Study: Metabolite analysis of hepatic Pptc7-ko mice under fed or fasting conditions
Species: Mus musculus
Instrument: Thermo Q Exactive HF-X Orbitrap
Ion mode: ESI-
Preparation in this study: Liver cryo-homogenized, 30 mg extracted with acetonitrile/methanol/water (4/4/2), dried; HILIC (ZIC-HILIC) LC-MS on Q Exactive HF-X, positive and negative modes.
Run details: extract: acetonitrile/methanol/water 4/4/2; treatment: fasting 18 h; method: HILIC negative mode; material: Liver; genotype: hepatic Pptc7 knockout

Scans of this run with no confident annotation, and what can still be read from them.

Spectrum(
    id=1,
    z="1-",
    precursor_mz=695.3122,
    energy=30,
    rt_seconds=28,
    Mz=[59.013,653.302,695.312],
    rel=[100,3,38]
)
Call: Tentative formulas, best first: C42H48O7P- (score 0.18, explains 94%). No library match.

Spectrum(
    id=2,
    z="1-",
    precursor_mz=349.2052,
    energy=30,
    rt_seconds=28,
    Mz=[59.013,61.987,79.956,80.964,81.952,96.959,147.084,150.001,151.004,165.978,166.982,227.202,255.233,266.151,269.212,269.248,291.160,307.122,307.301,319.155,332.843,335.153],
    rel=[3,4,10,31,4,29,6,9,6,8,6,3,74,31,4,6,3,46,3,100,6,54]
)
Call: Ion formula probably C17H33O5S-. This ion alone may not settle the call.

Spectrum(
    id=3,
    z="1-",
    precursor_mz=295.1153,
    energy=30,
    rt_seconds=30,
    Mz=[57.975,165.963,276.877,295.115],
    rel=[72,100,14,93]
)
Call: Tentative formulas, best first: C11H23N2O3S2- (score 0.84, explains 64%). The first would be C11H24N2O3S2 as [M-H]-. If C11H23N2O3S2-: fragment formulas: 165.963 C3H4NO3S2-, 57.975 CNS-. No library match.

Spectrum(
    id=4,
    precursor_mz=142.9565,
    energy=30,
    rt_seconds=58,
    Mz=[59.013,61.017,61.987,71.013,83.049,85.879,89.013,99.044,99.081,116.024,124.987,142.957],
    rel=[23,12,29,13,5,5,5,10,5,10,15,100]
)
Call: Formula: undetermined. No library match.

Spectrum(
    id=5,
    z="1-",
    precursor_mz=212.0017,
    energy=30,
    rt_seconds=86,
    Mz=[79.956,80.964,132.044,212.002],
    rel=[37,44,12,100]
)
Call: [M-H]- of C8H7NO4S; best candidate, uncertain: Indoxyl sulfate, O=S(=O)(O)Oc1c[nH]c2ccccc12. Class: Organic sulfuric acids and derivatives. (p = 0.64).
Assigned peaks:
80.964 HO3S-
132.044 C8H6NO-
212.002 C8H6NO4S- precursor
Possible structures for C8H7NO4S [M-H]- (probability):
Indoxyl sulfate, O=S(=O)(O)Oc1c[nH]c2ccccc12, p=64%
O=S(=O)(O)Oc1ccc2[nH]ccc2c1 (in silico), p=3%
other, p=33%

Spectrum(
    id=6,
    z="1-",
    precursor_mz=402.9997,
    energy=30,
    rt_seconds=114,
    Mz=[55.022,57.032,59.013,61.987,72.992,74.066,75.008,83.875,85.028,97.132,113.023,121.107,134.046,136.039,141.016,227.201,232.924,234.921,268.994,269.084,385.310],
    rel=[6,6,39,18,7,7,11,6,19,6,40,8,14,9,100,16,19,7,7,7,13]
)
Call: Formula: undetermined. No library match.

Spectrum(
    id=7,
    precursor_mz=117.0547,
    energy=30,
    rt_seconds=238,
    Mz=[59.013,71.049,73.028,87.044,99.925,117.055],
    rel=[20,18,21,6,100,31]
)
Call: Formula: undetermined. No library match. The spectrum may be mixed.

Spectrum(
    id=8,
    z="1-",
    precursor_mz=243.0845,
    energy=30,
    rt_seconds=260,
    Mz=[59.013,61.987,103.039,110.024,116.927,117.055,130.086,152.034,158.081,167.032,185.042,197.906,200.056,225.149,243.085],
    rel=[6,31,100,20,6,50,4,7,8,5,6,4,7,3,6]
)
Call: Ion formula probably C11H15O6-. (p = 0.78).
Assigned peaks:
59.013 C2H3O2-
103.039 C4H7O3-
117.055 C5H9O3-
243.085 C11H15O6- precursor

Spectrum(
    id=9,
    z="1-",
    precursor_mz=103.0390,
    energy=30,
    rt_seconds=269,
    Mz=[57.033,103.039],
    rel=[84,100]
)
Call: Mass differences fit CH2O2 to 57.033. Formula: undetermined. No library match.

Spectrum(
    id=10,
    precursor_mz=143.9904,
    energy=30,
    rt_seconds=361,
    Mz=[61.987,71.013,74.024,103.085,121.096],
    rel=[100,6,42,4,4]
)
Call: Formula: undetermined. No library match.

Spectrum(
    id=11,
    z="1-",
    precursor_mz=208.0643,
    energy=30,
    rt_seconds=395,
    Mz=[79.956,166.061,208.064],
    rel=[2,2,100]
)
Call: [M-H]- of C7H15NO4S, probably 3[N-Morpholino]propane sulfonic acid, O=S(=O)(O)CCCN1CCOCC1. (p = 0.77).
Possible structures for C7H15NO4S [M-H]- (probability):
3[N-Morpholino]propane sulfonic acid, O=S(=O)(O)CCCN1CCOCC1, p=77%
other, p=23%

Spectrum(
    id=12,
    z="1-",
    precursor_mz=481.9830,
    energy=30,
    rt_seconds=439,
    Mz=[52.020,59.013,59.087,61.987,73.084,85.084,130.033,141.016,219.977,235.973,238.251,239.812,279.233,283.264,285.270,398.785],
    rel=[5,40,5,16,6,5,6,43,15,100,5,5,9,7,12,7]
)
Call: Formula: undetermined. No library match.

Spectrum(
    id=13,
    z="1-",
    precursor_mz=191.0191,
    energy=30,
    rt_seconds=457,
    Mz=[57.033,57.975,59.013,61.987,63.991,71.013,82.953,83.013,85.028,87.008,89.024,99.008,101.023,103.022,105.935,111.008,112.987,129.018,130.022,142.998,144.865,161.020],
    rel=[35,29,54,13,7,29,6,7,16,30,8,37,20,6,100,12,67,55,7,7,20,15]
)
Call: The ion is C6H7O7-. (p = 0.94).
Assigned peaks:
57.033 C3H5O-
59.013 C2H3O2-
71.013 C3H3O2-
83.013 C4H3O2-
85.028 C4H5O2-
87.008 C3H3O3-
89.024 C3H5O3-
99.008 C4H3O3-
101.023 C4H5O3-
111.008 C5H3O3-
112.987 C4HO4-
129.018 C5H5O4-
142.998 C5H3O5-

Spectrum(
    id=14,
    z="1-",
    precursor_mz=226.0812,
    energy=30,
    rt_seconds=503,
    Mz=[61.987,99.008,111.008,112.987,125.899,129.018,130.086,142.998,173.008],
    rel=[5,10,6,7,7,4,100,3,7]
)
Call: Formula: undetermined. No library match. The spectrum may be mixed.

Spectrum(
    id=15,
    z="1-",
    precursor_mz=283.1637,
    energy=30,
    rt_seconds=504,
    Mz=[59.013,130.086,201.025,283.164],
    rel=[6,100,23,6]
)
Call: Formula: undetermined. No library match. The spectrum may be mixed.

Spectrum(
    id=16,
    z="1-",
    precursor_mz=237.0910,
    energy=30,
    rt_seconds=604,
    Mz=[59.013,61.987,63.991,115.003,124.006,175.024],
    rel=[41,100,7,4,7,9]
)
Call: Formula: undetermined. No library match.

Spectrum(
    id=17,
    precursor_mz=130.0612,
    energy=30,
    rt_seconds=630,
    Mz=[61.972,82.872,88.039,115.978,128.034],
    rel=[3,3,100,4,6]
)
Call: Formula: undetermined. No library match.

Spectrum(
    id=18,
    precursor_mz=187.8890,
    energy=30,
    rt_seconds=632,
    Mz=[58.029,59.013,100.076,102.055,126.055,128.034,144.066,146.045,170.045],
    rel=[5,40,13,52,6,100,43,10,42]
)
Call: Likely multiply charged ion. This ion alone may not settle the call. (p = 0.90) The spectrum may be mixed.

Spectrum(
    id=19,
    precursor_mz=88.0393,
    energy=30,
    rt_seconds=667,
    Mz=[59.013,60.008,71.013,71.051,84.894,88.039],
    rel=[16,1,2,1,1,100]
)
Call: Mass differences fit NH3 to 71.013. Formula: undetermined. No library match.

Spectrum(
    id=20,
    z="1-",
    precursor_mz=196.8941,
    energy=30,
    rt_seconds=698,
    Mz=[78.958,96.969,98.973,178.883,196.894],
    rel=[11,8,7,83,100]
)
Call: Likely inorganic or metal-containing ion. (p = 0.80)

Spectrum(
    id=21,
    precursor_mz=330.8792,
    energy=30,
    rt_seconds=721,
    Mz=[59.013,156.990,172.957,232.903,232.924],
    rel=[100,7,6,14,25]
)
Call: Likely inorganic or metal-containing ion. (p = 0.80)

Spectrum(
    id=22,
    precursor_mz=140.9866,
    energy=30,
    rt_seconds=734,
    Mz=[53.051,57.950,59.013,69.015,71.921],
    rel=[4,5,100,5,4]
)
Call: Ion formula probably C2H5O5S-. (p = 0.55) The spectrum may be mixed.
Assigned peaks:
59.013 C2H3O2-
